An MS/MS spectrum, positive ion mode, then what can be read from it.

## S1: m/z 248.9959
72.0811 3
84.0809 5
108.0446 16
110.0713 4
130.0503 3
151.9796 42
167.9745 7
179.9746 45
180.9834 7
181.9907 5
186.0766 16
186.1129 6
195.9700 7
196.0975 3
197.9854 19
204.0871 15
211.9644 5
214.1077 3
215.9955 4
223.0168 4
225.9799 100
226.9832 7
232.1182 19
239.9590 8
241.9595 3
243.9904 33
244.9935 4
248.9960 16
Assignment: No confident match or formula. RT = 18 s

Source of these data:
Sample origin: Homo sapiens
MS platform: Q Exactive
Preparation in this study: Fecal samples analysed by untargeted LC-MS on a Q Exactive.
Material: feces
Clinical group: inflammatory bowel disease
Dataset: IBD Stool Samples Metabolomics
Keywords: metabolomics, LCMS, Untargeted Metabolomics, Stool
